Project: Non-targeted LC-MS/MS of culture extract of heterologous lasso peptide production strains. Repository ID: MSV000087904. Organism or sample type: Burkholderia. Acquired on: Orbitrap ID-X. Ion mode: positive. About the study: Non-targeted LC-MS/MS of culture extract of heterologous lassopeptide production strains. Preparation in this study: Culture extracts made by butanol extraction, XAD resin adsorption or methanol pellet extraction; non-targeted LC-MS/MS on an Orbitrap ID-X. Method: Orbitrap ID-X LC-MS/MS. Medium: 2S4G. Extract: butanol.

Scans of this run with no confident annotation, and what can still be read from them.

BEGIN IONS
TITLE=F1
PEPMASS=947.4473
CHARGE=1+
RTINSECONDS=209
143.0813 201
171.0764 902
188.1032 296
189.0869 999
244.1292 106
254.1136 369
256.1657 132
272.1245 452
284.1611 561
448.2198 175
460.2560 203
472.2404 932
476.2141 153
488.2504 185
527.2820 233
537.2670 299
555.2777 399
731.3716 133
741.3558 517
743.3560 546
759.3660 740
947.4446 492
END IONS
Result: [M+H]+ of C42H62N10O15; a weak lead is CC(C)CC(NC(=O)CNC(=O)C1CC(O)CN1C(=O)C(NC(=O)CNC(=O)C1CC(O)CN1C(=O)C(Cc1ccccc1)NC(=O)CN)C(C)O)C(=O)N1CC(O)CC1C(=O)NCC(=O)O or something close to it. Class: Carboxylic acids and derivatives.
Assigned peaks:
  143.0813: C6H11N2O2+
  171.0764: C7H11N2O3+
  188.1032: C7H14N3O3+
  189.0869: C7H13N2O4+
  244.1292: C10H18N3O4+
  254.1136: C11H16N3O4+
  256.1657: C12H22N3O3+
  947.4446: C42H63N10O15+ precursor
Structure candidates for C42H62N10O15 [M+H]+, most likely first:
  CC(C)CC(NC(=O)CNC(=O)C1CC(O)CN1C(=O)C(NC(=O)CNC(=O)C1CC(O)CN1C(=O)C(Cc1ccccc1)NC(=O)CN)C(C)O)C(=O)N1CC(O)CC1C(=O)NCC(=O)O (0.54)
  other (0.46)

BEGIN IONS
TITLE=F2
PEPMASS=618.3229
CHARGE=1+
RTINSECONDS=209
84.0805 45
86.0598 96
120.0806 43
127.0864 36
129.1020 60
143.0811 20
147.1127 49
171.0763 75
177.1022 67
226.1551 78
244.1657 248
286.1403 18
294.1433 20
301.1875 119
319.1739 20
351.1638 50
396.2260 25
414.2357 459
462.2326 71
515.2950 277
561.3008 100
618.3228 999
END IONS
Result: Likely NCCCCC(NC(=O)C1CCCN1C(=O)CNC(=O)C1CC(O)CN1C(=O)C(Cc1ccccc1)NC(=O)CN)C(=O)O or a close isomer (C29H43N7O8, [M+H]+). Class: Carboxylic acids and derivatives.
Assigned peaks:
  84.0805: C5H10N+
  86.0598: C4H8NO+
  120.0806: C8H10N+
  127.0864: C6H11N2O+
  129.1020: C6H13N2O+
  143.0811: C6H11N2O2+
  147.1127: C6H15N2O2+
  171.0763: C7H11N2O3+
  177.1022: C10H13N2O+
  226.1551: C11H20N3O2+
  244.1657: C11H22N3O3+
  301.1875: C13H25N4O4+
  414.2357: C18H32N5O6+
  462.2326: C17H32N7O8+
  515.2950: C23H41N5O8+•
  618.3228: C29H44N7O8+ precursor
Structure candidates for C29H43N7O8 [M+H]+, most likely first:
  NCCCCC(NC(=O)C1CCCN1C(=O)CNC(=O)C1CC(O)CN1C(=O)C(Cc1ccccc1)NC(=O)CN)C(=O)O (0.72)
  other (0.28)

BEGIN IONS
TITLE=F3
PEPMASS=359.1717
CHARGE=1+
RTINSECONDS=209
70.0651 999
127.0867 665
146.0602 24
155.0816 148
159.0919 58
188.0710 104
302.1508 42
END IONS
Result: Likely NCC(=O)N1CCCC1C(=O)NC(Cc1c[nH]c2ccccc12)C(=O)O or a close isomer (C18H22N4O4, [M+H]+).
Assigned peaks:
  70.0651: C4H8N+
  127.0867: C6H11N2O+
  155.0816: C7H11N2O2+
  159.0919: C10H11N2+
  188.0710: C11H10NO2+
  302.1508: C16H20N3O3+
Structure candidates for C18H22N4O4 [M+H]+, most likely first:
  NCC(=O)N1CCCC1C(=O)NC(Cc1c[nH]c2ccccc12)C(=O)O (0.74)
  other (0.26)

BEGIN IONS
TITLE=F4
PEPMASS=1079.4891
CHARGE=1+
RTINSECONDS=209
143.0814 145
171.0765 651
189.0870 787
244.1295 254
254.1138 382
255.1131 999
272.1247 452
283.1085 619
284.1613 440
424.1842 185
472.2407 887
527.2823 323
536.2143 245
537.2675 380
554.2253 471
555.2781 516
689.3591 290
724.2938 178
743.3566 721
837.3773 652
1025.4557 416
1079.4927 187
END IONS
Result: Mass differences fit 3 H2O to 1025.4557. Low-mass fragments fit 171.0765 C7H11N2O3+, 143.0814 C6H11N2O2+.

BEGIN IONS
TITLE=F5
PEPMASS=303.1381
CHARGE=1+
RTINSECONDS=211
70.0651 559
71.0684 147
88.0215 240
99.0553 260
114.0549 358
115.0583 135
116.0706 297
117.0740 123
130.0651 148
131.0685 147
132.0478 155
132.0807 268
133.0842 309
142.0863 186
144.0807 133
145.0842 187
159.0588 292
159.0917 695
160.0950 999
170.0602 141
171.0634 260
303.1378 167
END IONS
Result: Ion C13H23N2O4S+, likely [M+H]+ of C13H22N2O4S; structure open. A better scan would help confirm this.
Assigned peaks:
  70.0651: C4H8N+
  88.0215: C3H6NS+
  99.0553: C4H7N2O+
  114.0549: C5H8NO2+
  116.0706: C5H10NO2+
  130.0651: C9H8N+
  132.0478: C5H10NOS+
  132.0807: C9H10N+
  142.0863: C7H12NO2+
  144.0807: C10H10N+
  159.0588: C6H11N2OS+
  159.0917: C10H11N2+
  170.0602: C11H8NO+
  303.1378: C13H23N2O4S+ precursor
Structure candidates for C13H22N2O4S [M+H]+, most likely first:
  Cc1ncc(CO)c(CNCC(C)(C)S(C)(=O)=O)c1O (0.25)
  other (0.75)

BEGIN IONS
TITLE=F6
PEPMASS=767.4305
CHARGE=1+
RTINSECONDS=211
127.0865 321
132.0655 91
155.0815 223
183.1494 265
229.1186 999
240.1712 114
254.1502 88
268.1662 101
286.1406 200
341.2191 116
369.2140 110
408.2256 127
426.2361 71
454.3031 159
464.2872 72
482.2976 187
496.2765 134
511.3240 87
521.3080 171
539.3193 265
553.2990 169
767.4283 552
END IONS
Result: Low-mass fragments fit 155.0815 C7H11N2O2+, 132.0655 C5H10NO3+, 127.0865 C6H11N2O+.

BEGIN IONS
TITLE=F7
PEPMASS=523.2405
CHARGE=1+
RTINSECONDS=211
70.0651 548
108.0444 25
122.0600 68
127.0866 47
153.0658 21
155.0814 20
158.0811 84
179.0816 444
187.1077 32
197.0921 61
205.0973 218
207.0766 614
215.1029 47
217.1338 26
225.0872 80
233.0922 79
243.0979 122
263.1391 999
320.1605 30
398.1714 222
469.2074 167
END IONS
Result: Ranked ion formulas (unconfirmed): C24H35N4O9+, score 0.16. Mass differences fit 3 H2O to 469.2074. Low-mass fragments fit 158.0811 C7H12NO3+, 122.0600 C7H8NO+, 70.0651 C4H8N+.

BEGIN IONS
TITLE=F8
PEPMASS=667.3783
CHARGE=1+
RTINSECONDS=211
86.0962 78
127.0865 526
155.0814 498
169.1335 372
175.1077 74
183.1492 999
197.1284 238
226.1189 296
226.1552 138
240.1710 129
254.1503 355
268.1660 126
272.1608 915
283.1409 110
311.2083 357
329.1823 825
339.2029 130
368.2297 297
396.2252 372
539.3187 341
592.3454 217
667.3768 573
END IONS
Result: Ion C30H51N8O9+, likely [M+H]+ of C30H50N8O9; structure open. Class: Polypeptides.
Assigned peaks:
  86.0962: C5H12N+
  127.0865: C6H11N2O+
  155.0814: C7H11N2O2+
  169.1335: C9H17N2O+
  175.1077: C7H15N2O3+
  183.1492: C10H19N2O+
  197.1284: C10H17N2O2+
  226.1189: C10H16N3O3+
  226.1552: C11H20N3O2+
  240.1710: C12H22N3O2+
  254.1503: C12H20N3O3+
  268.1660: C13H22N3O3+
  272.1608: C12H22N3O4+
  311.2083: C15H27N4O3+
  368.2297: C17H30N5O4+
  396.2252: C18H30N5O5+
  539.3187: C25H43N6O7+
  592.3454: C28H46N7O7+
  667.3768: C30H51N8O9+ precursor

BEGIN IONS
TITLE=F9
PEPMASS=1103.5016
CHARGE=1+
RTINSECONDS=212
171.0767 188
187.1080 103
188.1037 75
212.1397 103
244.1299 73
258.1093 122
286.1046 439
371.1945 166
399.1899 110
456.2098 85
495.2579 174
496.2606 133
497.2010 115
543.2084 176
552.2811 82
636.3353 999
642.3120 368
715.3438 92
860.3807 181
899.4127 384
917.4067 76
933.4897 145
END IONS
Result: Low-mass fragments fit 171.0767 C7H11N2O3+.

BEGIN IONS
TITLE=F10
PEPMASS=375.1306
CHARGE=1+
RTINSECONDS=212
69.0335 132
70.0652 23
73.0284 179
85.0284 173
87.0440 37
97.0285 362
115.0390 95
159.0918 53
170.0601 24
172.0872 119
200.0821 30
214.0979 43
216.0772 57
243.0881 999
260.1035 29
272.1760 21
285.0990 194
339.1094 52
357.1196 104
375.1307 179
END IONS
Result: Ion C17H19N4O6+, likely [M+H]+ of C17H18N4O6; structure open. Class: Pteridines and derivatives.
Assigned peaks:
  69.0335: C4H5O+
  73.0284: C3H5O2+
  85.0284: C4H5O2+
  97.0285: C5H5O2+
  115.0390: C5H7O3+
  159.0918: C10H11N2+
  172.0872: C10H10N3+
  214.0979: C12H12N3O+
  216.0772: C11H10N3O2+
  243.0881: C12H11N4O2+
  285.0990: C14H13N4O3+
  339.1094: C17H15N4O4+
  357.1196: C17H17N4O5+
  375.1307: C17H19N4O6+ precursor
Structure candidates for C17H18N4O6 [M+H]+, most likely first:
  Vitamin B2 aldehyde, Cc1cc2nc3c(=O)[nH]c(=O)nc-3n(CC(O)C(O)C(O)C=O)c2cc1C (0.30)
  Cc1cc2nc3c(=O)[nH]c(=O)nc-3n(CC3OC(O)C(O)C3O)c2cc1C (0.14)
  other (0.56)

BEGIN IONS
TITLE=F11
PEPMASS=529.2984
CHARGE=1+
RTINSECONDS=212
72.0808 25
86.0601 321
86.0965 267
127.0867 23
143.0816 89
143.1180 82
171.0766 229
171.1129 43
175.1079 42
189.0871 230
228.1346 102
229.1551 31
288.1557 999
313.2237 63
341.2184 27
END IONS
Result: Ion C23H41N6O8+, likely [M+H]+ of C23H40N6O8; structure open.
Assigned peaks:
  86.0601: C4H8NO+
  86.0965: C5H12N+
  143.0816: C6H11N2O2+
  143.1180: C7H15N2O+
  171.0766: C7H11N2O3+
  171.1129: C8H15N2O2+
  175.1079: C7H15N2O3+
  189.0871: C7H13N2O4+
  228.1346: C10H18N3O3+
  288.1557: C12H22N3O5+
  313.2237: C15H29N4O3+

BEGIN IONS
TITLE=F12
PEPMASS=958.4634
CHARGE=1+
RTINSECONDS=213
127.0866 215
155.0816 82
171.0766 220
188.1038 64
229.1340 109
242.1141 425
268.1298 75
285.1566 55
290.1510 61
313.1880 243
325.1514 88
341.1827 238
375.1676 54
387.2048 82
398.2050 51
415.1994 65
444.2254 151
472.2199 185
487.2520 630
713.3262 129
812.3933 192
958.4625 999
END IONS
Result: Low-mass fragments fit 171.0766 C7H11N2O3+, 155.0816 C7H11N2O2+, 127.0866 C6H11N2O+.

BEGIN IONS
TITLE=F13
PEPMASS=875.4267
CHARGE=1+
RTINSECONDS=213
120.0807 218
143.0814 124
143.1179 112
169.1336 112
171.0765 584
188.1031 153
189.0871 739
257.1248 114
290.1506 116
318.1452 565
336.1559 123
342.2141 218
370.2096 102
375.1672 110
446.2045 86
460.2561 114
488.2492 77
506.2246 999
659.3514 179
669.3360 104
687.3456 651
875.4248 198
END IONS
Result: Low-mass fragments fit 171.0765 C7H11N2O3+, 169.1336 C9H17N2O+, 143.1179 C7H15N2O+, 143.0814 C6H11N2O2+, 120.0807 C8H10N+.

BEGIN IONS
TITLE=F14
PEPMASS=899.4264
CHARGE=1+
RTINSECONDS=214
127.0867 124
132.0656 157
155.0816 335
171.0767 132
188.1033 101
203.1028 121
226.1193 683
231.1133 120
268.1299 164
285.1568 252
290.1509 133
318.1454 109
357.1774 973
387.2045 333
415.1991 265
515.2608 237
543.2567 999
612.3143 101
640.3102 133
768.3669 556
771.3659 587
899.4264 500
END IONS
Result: Low-mass fragments fit 171.0767 C7H11N2O3+, 155.0816 C7H11N2O2+, 132.0656 C5H10NO3+, 127.0867 C6H11N2O+.

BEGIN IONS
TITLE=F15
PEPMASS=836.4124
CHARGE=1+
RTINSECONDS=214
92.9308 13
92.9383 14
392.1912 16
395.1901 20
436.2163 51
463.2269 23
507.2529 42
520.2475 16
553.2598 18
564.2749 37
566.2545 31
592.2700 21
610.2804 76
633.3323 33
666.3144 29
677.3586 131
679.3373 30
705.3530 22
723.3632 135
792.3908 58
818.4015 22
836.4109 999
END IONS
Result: Mass differences fit H2O to 818.4015, C8H13NO5 to 633.3323.

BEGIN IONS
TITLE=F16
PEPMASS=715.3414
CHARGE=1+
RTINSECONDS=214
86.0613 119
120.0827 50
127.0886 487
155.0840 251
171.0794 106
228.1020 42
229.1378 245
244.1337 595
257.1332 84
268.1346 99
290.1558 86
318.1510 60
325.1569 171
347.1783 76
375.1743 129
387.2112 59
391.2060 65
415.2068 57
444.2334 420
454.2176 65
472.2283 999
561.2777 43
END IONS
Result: Ion C33H47N8O10+, likely [M+H]+ of C33H46N8O10; structure open. Class: Polypeptides. A better scan would help confirm this.
Assigned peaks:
  171.0794: C10H9N3+•
  228.1020: C14H14NO2+
  244.1337: C15H18NO2+
  257.1332: C20H17+
  325.1569: C8H21N8O6+
  454.2176: C21H32N3O8+
  472.2283: C21H34N3O9+
  561.2777: C25H37N8O7+

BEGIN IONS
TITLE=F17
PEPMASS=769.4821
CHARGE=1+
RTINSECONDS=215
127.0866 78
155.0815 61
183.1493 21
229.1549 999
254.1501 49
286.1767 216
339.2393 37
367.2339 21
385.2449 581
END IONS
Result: Ion formula probably C36H65N8O10+. Another ion of the same compound would help confirm this.
Assigned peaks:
  127.0866: C6H11N2O+
  155.0815: C7H11N2O2+
  229.1549: C11H21N2O3+
  254.1501: C12H20N3O3+

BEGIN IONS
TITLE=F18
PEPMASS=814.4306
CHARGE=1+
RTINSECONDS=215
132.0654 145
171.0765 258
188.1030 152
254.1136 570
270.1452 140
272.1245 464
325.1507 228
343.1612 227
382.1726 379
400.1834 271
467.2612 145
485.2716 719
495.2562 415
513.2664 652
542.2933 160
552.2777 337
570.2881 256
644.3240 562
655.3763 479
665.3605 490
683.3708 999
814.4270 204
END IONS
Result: Low-mass fragments fit 171.0765 C7H11N2O3+, 132.0654 C5H10NO3+.

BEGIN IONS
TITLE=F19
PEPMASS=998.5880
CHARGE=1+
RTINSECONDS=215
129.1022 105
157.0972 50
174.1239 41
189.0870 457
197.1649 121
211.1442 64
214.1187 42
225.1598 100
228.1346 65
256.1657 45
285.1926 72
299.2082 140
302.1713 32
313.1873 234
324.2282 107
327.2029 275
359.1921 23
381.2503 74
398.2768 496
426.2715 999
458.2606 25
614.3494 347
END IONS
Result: Low-mass fragments fit 157.0972 C7H13N2O2+, 129.1022 C6H13N2O+.

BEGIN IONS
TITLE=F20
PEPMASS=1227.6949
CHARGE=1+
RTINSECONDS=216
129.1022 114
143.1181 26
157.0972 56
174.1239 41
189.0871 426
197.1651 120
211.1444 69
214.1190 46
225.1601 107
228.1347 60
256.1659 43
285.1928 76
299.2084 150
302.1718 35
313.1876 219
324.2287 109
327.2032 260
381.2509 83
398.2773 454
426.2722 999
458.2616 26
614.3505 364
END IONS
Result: Ion C54H95N14O18+, likely [2M+H]+ of C27H47N7O9; structure open. Another ion of the same compound would help confirm this.
Assigned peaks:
  129.1022: C6H13N2O+
  157.0972: C7H13N2O2+
  174.1239: C7H16N3O2+
  189.0871: C7H13N2O4+
  197.1651: C11H21N2O+
  211.1444: C11H19N2O2+
  214.1190: C9H16N3O3+
  225.1601: C12H21N2O2+
  228.1347: C10H18N3O3+
  256.1659: C12H22N3O3+
  285.1928: C13H25N4O3+
  299.2084: C14H27N4O3+
  324.2287: C17H30N3O3+

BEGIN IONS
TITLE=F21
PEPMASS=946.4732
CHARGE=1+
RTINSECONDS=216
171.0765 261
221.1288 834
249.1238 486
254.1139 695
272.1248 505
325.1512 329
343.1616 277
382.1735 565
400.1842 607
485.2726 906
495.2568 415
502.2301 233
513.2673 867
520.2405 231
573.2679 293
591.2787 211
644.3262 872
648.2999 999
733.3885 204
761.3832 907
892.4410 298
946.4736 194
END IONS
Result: Mass differences fit 3 H2O to 892.4410. Low-mass fragments fit 171.0765 C7H11N2O3+.

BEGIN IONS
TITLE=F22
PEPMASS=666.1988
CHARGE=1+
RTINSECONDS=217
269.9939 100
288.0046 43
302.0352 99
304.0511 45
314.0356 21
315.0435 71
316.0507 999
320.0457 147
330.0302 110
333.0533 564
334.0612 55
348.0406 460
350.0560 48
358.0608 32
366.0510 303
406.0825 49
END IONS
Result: Ranked ion formulas (unconfirmed): C25H36N3O18+, score 0.09.
